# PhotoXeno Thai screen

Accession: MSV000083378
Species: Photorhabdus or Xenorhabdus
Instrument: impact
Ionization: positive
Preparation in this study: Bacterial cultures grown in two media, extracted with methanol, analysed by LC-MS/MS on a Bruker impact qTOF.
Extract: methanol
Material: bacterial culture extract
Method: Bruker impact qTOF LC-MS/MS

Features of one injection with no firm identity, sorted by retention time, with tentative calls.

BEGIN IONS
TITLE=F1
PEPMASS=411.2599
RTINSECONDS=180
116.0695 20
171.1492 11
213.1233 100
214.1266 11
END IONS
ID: [M+H]+ of C20H34N4O5; probably CC(C)C(N)C(=O)NC(C(=O)N1CCCC1C(=O)N1CCCC1C(=O)O)C(C)C or a near isomer. Class: Polypeptides.
Fragment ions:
213.1233 C10H17N2O3+
171.1492 C9H19N2O+
116.0695 C5H10NO2+
Candidates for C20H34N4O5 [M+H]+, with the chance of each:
78% CC(C)C(N)C(=O)NC(C(=O)N1CCCC1C(=O)N1CCCC1C(=O)O)C(C)C
22% none of these

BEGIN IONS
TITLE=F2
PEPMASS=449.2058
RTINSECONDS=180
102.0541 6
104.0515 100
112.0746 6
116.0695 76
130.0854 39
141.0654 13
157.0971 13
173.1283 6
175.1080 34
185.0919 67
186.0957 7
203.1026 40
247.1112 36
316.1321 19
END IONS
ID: [M+H]+ of C18H32N4O7S; a weak lead is CSCCC(NC(=O)C(NC(=O)C(N)C(C)O)C(C)O)C(=O)N1CCCC1C(=O)O or something close to it. Class: Carboxylic acids and derivatives.
Fragment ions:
316.1321 C13H22N3O4S+
203.1026 C8H15N2O4+
185.0919 C8H13N2O3+
175.1080 C7H15N2O3+
173.1283 C8H17N2O2+
157.0971 C7H13N2O2+
141.0654 C6H9N2O2+
130.0854 C6H12NO2+
116.0695 C5H10NO2+
112.0746 C6H10NO+
104.0515 C4H10NS+
102.0541 C4H8NO2+
Candidates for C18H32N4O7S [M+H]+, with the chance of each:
53% CSCCC(NC(=O)C(NC(=O)C(N)C(C)O)C(C)O)C(=O)N1CCCC1C(=O)O
47% none of these

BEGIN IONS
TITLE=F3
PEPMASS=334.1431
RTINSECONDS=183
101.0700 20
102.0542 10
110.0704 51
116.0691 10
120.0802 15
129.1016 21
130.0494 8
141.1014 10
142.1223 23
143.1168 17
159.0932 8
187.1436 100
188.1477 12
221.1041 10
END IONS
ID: Low-mass fragments fit 116.0691 C5H10NO2+, 102.0542 C4H8NO2+, 101.0700 C4H9N2O+. No confident formula. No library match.

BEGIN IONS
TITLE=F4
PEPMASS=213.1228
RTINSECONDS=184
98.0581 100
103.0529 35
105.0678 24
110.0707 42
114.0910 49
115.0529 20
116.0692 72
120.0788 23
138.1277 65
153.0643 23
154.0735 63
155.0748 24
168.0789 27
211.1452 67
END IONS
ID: Low-mass fragments fit 138.1277 C9H16N+, 116.0692 C5H10NO2+. No confident formula. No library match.

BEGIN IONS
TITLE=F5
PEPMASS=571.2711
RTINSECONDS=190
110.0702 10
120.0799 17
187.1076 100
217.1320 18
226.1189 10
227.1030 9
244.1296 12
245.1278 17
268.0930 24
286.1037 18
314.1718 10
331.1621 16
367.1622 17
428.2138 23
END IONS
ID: Best ion formula, uncertain: C24H39N6O10+. This scan alone may not settle the call.
Fragment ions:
245.1278 C14H17N2O2+
217.1320 C13H17N2O+
187.1076 C8H15N2O3+
110.0702 C5H8N3+

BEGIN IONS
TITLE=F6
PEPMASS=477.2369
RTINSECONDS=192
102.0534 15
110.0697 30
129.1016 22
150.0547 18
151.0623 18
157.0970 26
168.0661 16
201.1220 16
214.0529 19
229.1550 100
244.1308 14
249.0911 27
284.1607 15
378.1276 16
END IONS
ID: Ion C20H37N4O7S+, likely [M+H]+ of C20H36N4O7S; structure open. Class: Polypeptides. This scan alone may not settle the call.
Fragment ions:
378.1276 C14H24N3O7S+ loss of C6H13N
214.0529 C9H12NO3S+
201.1220 C9H17N2O3+
157.0970 C7H13N2O2+
150.0547 C8H8NO2+
110.0697 C5H8N3+
102.0534 C4H8NO2+
Candidates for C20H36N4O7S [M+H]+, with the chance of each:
7% CCC(C)C(NC(=O)C1CCCN1C(=O)C(CCS(C)=O)NC(=O)C(N)C(C)O)C(=O)O (in silico)
3% CC(C)CC(NC(=O)C1CCCN1C(=O)C(CCS(C)=O)NC(=O)C(N)C(C)O)C(=O)O (in silico)
90% none of these

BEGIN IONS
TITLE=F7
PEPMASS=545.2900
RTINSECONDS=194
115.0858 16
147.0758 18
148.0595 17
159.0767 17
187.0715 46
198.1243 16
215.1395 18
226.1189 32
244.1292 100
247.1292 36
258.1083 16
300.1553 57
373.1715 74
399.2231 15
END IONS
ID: Low-mass fragments fit 115.0858 C5H11N2O+. No confident formula. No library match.

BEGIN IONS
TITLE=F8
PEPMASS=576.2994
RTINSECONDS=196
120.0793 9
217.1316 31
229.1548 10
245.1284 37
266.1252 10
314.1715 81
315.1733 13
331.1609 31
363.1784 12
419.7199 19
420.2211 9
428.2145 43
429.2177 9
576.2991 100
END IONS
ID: Best ion formula, uncertain: C28H42N5O8+. This scan alone may not settle the call.
Fragment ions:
576.2991 C28H42N5O8+ (precursor)
217.1316 C13H17N2O+

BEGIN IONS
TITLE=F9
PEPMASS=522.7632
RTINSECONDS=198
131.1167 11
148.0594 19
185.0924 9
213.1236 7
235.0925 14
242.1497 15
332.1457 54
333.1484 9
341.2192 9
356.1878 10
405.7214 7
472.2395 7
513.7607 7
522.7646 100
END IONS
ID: No confident formula. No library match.

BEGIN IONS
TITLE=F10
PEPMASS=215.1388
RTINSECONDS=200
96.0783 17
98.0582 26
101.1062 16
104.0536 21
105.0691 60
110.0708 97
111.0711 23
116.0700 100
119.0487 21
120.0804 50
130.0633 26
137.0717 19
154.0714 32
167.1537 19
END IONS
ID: Low-mass fragments fit 116.0700 C5H10NO2+, 101.1062 C5H13N2+. Candidate ion formulas, none certain: C10H19N2O3+ (84% of fragment height). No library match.

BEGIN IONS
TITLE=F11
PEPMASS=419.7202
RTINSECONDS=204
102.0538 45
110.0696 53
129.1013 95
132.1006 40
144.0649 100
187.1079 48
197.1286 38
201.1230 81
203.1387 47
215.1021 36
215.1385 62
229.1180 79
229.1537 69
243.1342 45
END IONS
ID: Low-mass fragments fit 102.0538 C4H8NO2+. No confident formula. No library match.

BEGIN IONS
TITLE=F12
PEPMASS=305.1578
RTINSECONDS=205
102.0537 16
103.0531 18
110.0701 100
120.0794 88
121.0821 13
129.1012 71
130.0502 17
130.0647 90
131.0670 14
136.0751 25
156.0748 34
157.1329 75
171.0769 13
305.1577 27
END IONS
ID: Low-mass fragments fit 102.0537 C4H8NO2+. Candidate ion formulas, none certain: C15H21N4O3+ (91% of fragment height). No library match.

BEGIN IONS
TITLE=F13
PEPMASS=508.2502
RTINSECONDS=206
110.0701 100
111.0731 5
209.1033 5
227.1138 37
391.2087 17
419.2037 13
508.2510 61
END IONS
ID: Ion C22H34N7O7+, likely [M+H]+ of C22H33N7O7; structure open. This scan alone may not settle the call.
Fragment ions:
508.2510 C22H34N7O7+ (precursor)
419.2037 C19H27N6O5+ loss of C3H7NO2
391.2087 C18H27N6O4+
209.1033 C9H13N4O2+
110.0701 C5H8N3+
Candidates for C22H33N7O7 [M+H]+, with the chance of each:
15% CCC(C)C(NC(=O)CNC(=O)C1CCC(=O)N1)C(=O)NC(Cc1cnc[nH]1)C(=O)NC(C)C(=O)O (in silico)
85% none of these

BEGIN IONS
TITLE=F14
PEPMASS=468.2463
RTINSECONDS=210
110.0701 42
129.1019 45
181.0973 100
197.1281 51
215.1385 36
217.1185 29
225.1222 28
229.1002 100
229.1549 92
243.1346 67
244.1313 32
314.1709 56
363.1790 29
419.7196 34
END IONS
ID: Candidate ion formulas, none certain: C26H34N3O5+ (95% of fragment height). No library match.

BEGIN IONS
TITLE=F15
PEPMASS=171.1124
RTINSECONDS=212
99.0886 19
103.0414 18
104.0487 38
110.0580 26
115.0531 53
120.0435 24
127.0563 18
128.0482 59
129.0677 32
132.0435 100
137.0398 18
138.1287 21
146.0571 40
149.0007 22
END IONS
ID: No confident formula. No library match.
